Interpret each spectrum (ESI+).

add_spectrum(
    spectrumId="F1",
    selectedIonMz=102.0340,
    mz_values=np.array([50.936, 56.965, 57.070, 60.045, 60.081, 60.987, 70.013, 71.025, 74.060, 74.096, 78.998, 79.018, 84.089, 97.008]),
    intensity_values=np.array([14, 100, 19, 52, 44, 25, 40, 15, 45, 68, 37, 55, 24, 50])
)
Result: Not annotated. The spectrum may be mixed. Observed at 687 s. Energy setting: 30.

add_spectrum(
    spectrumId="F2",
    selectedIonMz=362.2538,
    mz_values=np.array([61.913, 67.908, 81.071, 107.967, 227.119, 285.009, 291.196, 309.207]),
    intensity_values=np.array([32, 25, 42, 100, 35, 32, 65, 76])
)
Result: Composition C18H36NO6+; not identified further. A better scan would help confirm this. Observed at 688 s. Energy setting: 30.

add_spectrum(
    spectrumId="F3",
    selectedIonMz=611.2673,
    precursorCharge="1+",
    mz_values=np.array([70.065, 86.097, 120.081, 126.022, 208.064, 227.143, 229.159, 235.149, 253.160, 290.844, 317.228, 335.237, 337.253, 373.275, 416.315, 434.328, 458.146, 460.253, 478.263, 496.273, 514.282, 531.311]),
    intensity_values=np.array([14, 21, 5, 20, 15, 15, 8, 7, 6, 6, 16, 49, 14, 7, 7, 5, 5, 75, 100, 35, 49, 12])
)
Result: Likely formula C26H43NO10S2 ([M+NH4]+, ion C26H47N2O10S2+). Observed at 689 s. Energy setting: 30.

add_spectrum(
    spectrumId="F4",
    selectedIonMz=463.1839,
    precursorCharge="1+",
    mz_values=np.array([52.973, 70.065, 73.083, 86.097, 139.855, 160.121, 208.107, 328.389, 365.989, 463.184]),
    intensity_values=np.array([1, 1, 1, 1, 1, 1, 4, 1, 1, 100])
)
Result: Likely Diferuloyl putrescine, COc1cc(C=CC(=O)NCCCCNC(=O)C=Cc2ccc(O)c(OC)c2)ccc1O (C24H28N2O6, [M+Na]+). Likely class: Cinnamic acids and derivatives. This ion alone may not settle the call. Observed at 690 s. Energy setting: 30.
Peaks: 70.065 = C4H8N+ | 86.097 = C5H12N+ | 463.184 = C24H28N2NaO6+ precursor

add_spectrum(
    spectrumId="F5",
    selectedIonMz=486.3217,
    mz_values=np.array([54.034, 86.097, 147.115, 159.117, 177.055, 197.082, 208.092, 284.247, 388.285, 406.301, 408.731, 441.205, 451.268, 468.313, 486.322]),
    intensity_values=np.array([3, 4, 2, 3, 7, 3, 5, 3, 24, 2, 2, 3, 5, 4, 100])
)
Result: Best ion formula, uncertain: C29H44NO5+. A better scan would help confirm this. Observed at 690 s. Energy setting: 30.
Peaks: 54.034 = C3H4N+ | 86.097 = C5H12N+ | 159.117 = C12H15+ | 177.055 = C10H9O3+ | 388.285 = C24H38NO3+ | 486.322 = C29H44NO5+ precursor

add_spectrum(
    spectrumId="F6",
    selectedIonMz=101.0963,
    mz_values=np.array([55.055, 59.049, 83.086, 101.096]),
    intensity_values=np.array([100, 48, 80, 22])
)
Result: Likely formula C6H12O ([M+H]+, ion C6H13O+). Observed at 691 s. Energy setting: 30.
Peaks: 55.055 = C4H7+ | 59.049 = C3H7O+ | 83.086 = C6H11+ | 101.096 = C6H13O+ precursor

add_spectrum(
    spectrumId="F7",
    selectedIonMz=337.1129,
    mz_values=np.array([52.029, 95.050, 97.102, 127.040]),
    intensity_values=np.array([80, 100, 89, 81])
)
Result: Best ion formula, uncertain: C13H21O10+. A better scan would help confirm this. Observed at 691 s. Energy setting: 30.
Peaks: 95.050 = C6H7O+ | 97.102 = C7H13+ | 127.040 = C6H7O3+

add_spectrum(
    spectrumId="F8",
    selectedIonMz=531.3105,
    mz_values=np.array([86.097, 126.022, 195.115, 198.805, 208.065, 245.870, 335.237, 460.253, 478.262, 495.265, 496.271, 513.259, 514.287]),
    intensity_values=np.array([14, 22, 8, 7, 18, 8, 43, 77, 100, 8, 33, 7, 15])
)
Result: Likely formula C26H43NO7S ([M+NH4]+, ion C26H47N2O7S+). Likely class: Steroids and steroid derivatives. Observed at 693 s. Energy setting: 30.
Peaks: 86.097 = C5H12N+ | 126.022 = C2H8NO3S+ | 195.115 = C7H19N2O2S+ | 208.065 = C7H14NO4S+ | 460.253 = C26H38NO4S+ | 478.262 = C26H40NO5S+
Chance of each structure for C26H43NO7S [M+NH4]+: 7-oxo-taurodeoxycholate, CC(CCC(=O)NCCS(=O)(=O)O)C1CCC2C3C(=O)CC4CC(O)CCC4(C)C3CC(O)C12C 0.30 | not listed 0.70

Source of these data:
Instrument: Thermo Q Exactive Orbitrap
Study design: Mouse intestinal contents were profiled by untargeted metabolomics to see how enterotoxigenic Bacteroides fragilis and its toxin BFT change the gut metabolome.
Run type: pooled QC
Run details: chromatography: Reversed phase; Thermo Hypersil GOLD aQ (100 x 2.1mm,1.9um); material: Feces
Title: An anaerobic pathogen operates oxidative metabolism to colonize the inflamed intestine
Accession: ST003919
